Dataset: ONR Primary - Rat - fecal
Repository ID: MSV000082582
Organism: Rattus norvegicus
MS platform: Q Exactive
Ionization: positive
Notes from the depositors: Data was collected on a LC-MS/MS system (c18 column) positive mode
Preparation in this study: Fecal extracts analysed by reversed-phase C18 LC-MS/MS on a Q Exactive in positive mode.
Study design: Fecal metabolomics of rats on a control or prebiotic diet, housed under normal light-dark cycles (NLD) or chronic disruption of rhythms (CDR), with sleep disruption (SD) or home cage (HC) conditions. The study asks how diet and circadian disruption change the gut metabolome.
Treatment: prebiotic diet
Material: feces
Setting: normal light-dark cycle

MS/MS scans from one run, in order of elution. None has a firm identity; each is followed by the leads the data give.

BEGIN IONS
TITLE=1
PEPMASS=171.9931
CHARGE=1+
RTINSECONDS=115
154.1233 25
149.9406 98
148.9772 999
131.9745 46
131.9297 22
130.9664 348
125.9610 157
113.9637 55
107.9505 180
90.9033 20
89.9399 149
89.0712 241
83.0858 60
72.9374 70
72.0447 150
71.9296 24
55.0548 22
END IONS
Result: Reads as inorganic or metal-containing ion.

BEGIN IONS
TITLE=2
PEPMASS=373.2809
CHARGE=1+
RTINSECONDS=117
373.2818 150 C18H37N4O4+ (precursor)
332.2596 68
129.1024 999 C6H13N2O+
113.0833 71
86.0968 269 C5H12N+
84.0811 631 C5H10N+
59.9635 58
END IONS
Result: Tentatively Leu-Lys-Leu, CC(C)CC(N)C(=O)NC(CCCCN)C(=O)NC(CC(C)C)C(=O)O or a related isomer (C18H36N4O4, [M+H]+). Class: Polypeptides.

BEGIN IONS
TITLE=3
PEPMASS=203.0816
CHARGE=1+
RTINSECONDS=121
203.0819 799 C11H11N2O2+ (precursor)
158.0800 71
157.0763 999 C10H9N2+ (CH2O2 lost)
146.1175 60
130.0653 75 C9H8N+ (C2H3NO2 lost)
129.1387 40
86.0966 202
53.0174 39
END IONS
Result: C11H11N2O2+; most likely C11H10N2O2 as [M+H]+. No structure assigned. A better scan would help confirm this.

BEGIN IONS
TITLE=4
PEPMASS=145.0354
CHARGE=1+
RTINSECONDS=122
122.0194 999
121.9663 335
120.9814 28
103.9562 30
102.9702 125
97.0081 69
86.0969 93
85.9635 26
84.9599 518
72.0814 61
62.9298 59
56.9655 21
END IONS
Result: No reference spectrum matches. No confident formula.

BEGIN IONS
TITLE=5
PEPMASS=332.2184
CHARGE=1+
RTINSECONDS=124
251.8740 33
201.1235 175 C9H17N2O3+
187.1454 30
173.1286 999 C8H17N2O2+
129.1021 60 C6H13N2O+
128.1072 57 C7H14NO+
107.0489 31
101.0711 147 C4H9N2O+
89.0604 27
86.0965 55 C5H12N+
84.0445 30
74.0604 41 C3H8NO+
72.0812 67 C4H10N+
END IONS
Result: C15H30N3O5+; most likely C15H29N3O5 as [M+H]+. No structure assigned.
Candidates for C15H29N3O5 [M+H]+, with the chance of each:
Thr-Val-Leu, CC(C)CC(NC(=O)C(NC(=O)C(N)C(C)O)C(C)C)C(=O)O 21%
Thr-Val-Ile, CCC(C)C(NC(=O)C(NC(=O)C(N)C(C)O)C(C)C)C(=O)O 9%
not listed 70%

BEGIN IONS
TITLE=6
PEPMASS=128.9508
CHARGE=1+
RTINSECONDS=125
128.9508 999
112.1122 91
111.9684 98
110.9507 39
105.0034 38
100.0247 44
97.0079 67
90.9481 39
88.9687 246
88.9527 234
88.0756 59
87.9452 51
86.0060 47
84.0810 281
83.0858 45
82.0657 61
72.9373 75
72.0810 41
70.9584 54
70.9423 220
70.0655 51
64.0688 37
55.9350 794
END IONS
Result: Reads as inorganic or metal-containing ion.

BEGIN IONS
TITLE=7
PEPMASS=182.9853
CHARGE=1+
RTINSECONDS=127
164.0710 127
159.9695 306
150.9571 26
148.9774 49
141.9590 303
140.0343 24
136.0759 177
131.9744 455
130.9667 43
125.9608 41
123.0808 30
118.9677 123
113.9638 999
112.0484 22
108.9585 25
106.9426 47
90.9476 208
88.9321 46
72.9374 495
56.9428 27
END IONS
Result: Reads as inorganic or metal-containing ion.

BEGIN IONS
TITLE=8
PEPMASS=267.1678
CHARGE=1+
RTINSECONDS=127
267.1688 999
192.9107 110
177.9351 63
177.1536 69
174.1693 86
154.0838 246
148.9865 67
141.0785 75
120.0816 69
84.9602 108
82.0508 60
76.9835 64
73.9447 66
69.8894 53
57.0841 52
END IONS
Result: Tentative composition C12H24N2NaO3+. A better scan would help confirm this.

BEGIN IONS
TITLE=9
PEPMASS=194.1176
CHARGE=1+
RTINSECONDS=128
194.1178 999 C11H16NO2+ (precursor)
170.9735 13
136.0479 15
135.0441 619 C8H7O2+ (C3H9N lost)
111.9684 31
107.0492 40 C7H7O+ (C4H9NO lost)
71.9521 31
58.0657 190 C3H8N+
END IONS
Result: Tentatively (4-carboxyphenyl)methyl-trimethylazanium, C[N+](C)(C)Cc1ccc(C(=O)O)cc1 or a related isomer (C11H16NO2, [M]+).
Candidates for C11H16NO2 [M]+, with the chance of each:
(4-carboxyphenyl)methyl-trimethylazanium, C[N+](C)(C)Cc1ccc(C(=O)O)cc1 48%
(3-carboxyphenyl)methyl-trimethylazanium, C[N+](C)(C)Cc1cccc(C(=O)O)c1 6%
not listed 46%

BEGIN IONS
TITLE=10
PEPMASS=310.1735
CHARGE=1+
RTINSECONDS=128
310.1730 999 C13H25N3NaO4+ (precursor)
273.1755 69
211.0526 64
197.0897 783 C7H14N2NaO3+
154.0841 235 C6H13NNaO2+
125.0567 68
75.9536 52
62.9842 54 C2NaO+
END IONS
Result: Tentative composition C13H25N3NaO4+.

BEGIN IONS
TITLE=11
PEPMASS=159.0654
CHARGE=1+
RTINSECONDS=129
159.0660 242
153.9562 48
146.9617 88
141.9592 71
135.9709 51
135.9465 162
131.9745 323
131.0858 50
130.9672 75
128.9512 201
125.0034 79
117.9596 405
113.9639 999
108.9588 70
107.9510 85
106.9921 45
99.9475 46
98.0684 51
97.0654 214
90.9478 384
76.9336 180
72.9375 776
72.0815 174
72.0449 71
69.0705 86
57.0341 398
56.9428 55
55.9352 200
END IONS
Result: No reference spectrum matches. No confident formula. Low-mass fragments fit 97.0654 C6H9O+, 69.0705 C5H9+, 57.0341 C3H5O+.

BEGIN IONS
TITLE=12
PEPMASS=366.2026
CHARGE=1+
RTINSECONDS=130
285.2928 71
185.1289 269 C9H17N2O2+
182.0812 148 C9H12NO3+
162.1449 87
157.1337 777 C8H17N2O+
136.0762 102 C8H10NO+
123.8398 65
120.0808 77 C8H10N+
86.0966 999 C5H12N+
72.0813 79 C4H10N+
END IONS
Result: Tentatively Ala-Ile-Tyr, CCC(C)C(NC(=O)C(C)N)C(=O)NC(Cc1ccc(O)cc1)C(=O)O or a related isomer (C18H27N3O5, [M+H]+).
Candidates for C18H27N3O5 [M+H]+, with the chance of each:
Ile-Ala-Tyr, CCC(C)C(N)C(=O)NC(C)C(=O)NC(Cc1ccc(O)cc1)C(=O)O 17%
Ala-Ile-Tyr, CCC(C)C(NC(=O)C(C)N)C(=O)NC(Cc1ccc(O)cc1)C(=O)O 10%
Leu-Ala-Tyr, CC(C)CC(N)C(=O)NC(C)C(=O)NC(Cc1ccc(O)cc1)C(=O)O 6%
not listed 67%

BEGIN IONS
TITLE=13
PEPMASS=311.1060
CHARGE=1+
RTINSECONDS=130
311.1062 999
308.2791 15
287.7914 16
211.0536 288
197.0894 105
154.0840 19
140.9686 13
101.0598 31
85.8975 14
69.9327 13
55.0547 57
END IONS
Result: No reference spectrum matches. No confident formula. Low-mass fragments fit 101.0598 C5H9O2+, 55.0547 C4H7+.

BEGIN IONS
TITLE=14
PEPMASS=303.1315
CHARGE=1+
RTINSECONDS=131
303.1315 999 C14H20N2NaO4+ (precursor)
228.0353 39
219.0928 32
171.1139 54
157.1339 63 C8H17N2O+
143.1183 222 C7H15N2O+
120.0815 68 C8H10N+
91.0486 36
86.0967 270 C5H12N+
84.0809 41 C5H10N+
72.0812 209 C4H10N+
70.0654 37 C4H8N+
62.9512 29
END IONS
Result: [M+Na]+ of C14H20N2O4; probably Tyrosyl-Valine, CC(C)C(NC(=O)C(N)Cc1ccc(O)cc1)C(=O)O or a near isomer. This ion alone may not settle the call.

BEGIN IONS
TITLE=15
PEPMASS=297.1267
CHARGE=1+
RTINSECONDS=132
297.1281 98 C14H21N2O3S+ (precursor)
250.9389 87
232.9286 119
150.0587 120 C5H12NO2S+
133.0321 22
121.0843 30
120.0809 999 C8H10N+
END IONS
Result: [M+H]+ of C14H20N2O3S; probably H-Phe-Met-OH, CSCCC(NC(=O)C(N)Cc1ccccc1)C(=O)O or a near isomer.
Candidates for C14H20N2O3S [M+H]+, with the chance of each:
H-Phe-Met-OH, CSCCC(NC(=O)C(N)Cc1ccccc1)C(=O)O 74%
not listed 26%

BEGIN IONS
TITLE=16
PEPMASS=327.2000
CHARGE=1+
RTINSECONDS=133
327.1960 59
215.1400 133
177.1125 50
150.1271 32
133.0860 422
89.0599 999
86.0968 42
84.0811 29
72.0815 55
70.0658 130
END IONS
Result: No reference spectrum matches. No confident formula. Low-mass fragments fit 133.0860 C6H13O3+, 89.0599 C4H9O2+, 72.0815 C4H10N+, 70.0658 C4H8N+. Possible markers: 133.0860 (polyethylene glycol unit), 89.0599 (polyethylene glycol unit).

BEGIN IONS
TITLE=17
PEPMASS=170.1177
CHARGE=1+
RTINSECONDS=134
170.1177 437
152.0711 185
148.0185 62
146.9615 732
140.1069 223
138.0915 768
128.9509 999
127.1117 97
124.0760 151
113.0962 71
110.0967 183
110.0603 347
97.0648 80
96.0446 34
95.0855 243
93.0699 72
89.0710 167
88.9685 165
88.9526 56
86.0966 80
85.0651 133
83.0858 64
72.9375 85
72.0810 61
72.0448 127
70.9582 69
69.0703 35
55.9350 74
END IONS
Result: C9H16NO2+; most likely C9H15NO2 as [M+H]+. No structure assigned.

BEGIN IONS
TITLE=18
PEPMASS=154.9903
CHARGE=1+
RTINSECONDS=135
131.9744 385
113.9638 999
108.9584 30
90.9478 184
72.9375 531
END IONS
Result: Reads as inorganic or metal-containing ion.

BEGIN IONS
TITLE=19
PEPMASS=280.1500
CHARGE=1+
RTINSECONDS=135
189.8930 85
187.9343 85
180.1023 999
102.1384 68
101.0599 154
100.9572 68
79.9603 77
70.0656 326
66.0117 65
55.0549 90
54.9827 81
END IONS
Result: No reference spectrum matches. No confident formula. Low-mass fragments fit 101.0599 C5H9O2+, 70.0656 C4H8N+, 55.0549 C4H7+. Possible markers: 70.0656 (proline immonium).
